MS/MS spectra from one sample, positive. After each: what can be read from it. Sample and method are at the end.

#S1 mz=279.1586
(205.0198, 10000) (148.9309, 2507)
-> Ion formula probably C16H23O4+. Much of the strong signal is not assigned to this ion. Eluted at 890 s.

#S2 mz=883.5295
(641.4844, 836) (623.4473, 10000)[C34H64NaO8+] (601.4560, 4414)[C32H67NaO6P+]
(282.9489, 9165)[C6H4O11P+]
-> Probably PI 36:3, C45H81O13P, as [M+Na]+. A better scan would help confirm this. Eluted at 920 s.

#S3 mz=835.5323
(818.6110, 2180) (817.6238, 1930) (807.2354, 434)
(776.5206, 768) (775.6536, 850) (750.6962, 895)
(650.5025, 10000)[C44H67NaO2+•] (649.7730, 1359) (607.1898, 433)
(579.2672, 1313) (575.4784, 5586)[C38H64NaO2+] (555.3310, 617)
(355.1290, 537)
-> Ion formula probably C48H76NaO10+. Eluted at 906 s.

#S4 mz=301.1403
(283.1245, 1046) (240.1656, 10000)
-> Ion formula probably C16H22NaO4+. Another ion of the same compound would help confirm this. Much of the strong signal is not assigned to this ion. Eluted at 894 s.

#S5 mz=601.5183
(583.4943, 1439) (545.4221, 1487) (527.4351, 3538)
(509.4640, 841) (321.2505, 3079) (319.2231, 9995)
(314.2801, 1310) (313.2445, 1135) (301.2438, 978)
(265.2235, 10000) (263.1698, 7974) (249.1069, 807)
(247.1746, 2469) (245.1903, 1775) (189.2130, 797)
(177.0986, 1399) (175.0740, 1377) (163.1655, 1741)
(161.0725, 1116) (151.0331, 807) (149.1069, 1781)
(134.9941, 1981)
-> Ion formula probably C39H69O4+. A better scan would help confirm this. Much of the strong signal is not assigned to this ion. Eluted at 915 s.

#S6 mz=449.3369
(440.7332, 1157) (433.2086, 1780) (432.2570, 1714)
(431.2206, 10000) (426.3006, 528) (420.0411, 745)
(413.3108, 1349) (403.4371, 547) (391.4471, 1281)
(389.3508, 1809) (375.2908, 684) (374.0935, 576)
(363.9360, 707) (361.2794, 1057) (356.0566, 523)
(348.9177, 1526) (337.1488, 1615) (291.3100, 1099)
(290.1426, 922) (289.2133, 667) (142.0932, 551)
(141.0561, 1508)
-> Ion formula probably C26H45N2O4+. A better scan would help confirm this. Much of the strong signal is not assigned to this ion. Eluted at 939 s.

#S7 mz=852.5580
(610.4307, 817)[C34H60NO8+] (592.5252, 4558) (570.4988, 4219)
(282.9716, 10000)
-> Probably PI 34:2, C43H79O13P, as [M+NH4]+. Another ion of the same compound would help confirm this. Eluted at 931 s.

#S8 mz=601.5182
(601.5195, 10000)[C39H69O4+ (precursor)] (265.2528, 1150)[C18H33O+] (263.2374, 1003)[C18H31O+]
(247.2423, 460)[C18H31+] (239.2373, 444)[C16H31O+] (175.1484, 555)[C13H19+]
(163.1484, 1142)[C12H19+] (161.1327, 548)[C12H17+] (149.1327, 892)[C11H17+]
(147.1171, 563)[C11H15+] (137.1327, 775)[C10H17+] (135.1171, 1588)[C10H15+]
(133.1013, 599)[C10H13+] (123.1170, 1544)[C9H15+] (121.1013, 2051)[C9H13+]
(111.1169, 551)[C8H15+] (109.1012, 2739)[C8H13+] (107.0856, 1285)[C8H11+]
(105.0699, 484)[C8H9+] (97.1011, 1219)[C7H13+] (95.0854, 3799)[C7H11+]
(93.0698, 1447)[C7H9+]
-> Ion C39H69O4+, likely [M+H-H2O]+ of C39H70O5; structure open. Eluted at 938 s.

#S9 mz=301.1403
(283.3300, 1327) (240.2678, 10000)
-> Ion formula probably C16H22NaO4+. A better scan would help confirm this. Much of the strong signal is not assigned to this ion. Eluted at 948 s.

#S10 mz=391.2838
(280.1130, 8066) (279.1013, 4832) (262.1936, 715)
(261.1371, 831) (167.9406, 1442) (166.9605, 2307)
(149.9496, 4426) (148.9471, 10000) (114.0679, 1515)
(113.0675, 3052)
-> Ion formula probably C24H39O4+. A better scan would help confirm this. Much of the strong signal is not assigned to this ion. Eluted at 917 s.

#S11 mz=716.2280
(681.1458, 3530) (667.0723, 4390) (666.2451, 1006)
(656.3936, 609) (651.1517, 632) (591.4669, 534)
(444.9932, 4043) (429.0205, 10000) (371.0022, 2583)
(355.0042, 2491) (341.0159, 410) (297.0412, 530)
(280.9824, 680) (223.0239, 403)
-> Reads as siloxane background ion. A better scan would help confirm this. Eluted at 911 s.

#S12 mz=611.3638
(555.3028, 2322)[C36H44O3P+ (C4H8 lost)] (499.2397, 10000)[C32H36O3P+] (443.1775, 1364)[C28H28O3P+]
-> Ion formula probably C40H52O3P+. Class: Benzene and substituted derivatives. Eluted at 951 s.
Ranked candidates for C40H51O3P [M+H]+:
- CC(C)(C)c1ccc(OP(Oc2ccc(-c3ccccc3)cc2)Oc2ccc(C(C)(C)C)cc2C(C)(C)C)c(C(C)(C)C)c1 (in silico) (0.10)
- other (0.90)

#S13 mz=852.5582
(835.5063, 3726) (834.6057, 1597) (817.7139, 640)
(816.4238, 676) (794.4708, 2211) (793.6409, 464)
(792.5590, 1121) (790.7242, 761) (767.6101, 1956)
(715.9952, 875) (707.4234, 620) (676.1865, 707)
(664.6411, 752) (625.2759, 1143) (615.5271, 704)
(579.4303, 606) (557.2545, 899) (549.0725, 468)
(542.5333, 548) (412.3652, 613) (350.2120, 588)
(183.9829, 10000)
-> Ion formula probably C48H79NNaO10+. Another ion of the same compound would help confirm this. Eluted at 905 s.

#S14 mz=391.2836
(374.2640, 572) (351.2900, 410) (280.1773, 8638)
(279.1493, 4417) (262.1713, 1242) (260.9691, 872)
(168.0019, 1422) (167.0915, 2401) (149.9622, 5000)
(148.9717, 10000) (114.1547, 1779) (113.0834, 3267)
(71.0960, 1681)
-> Ion formula probably C24H39O4+. A better scan would help confirm this. Much of the strong signal is not assigned to this ion. Eluted at 880 s.

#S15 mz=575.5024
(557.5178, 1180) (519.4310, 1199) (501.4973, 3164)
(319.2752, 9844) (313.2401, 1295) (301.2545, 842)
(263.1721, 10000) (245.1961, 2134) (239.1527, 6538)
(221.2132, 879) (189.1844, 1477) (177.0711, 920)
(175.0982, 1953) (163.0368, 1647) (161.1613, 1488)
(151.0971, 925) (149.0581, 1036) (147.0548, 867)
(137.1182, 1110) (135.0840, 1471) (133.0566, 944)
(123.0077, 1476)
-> Ion formula probably C37H67O4+. A better scan would help confirm this. Much of the strong signal is not assigned to this ion. Eluted at 910 s.

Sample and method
Source: Homo sapiens
Instrument: LTQ Velos ETD
Clinical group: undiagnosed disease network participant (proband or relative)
Method: LC-MS/MS lipidomics, positive mode
Material: blood plasma
Project: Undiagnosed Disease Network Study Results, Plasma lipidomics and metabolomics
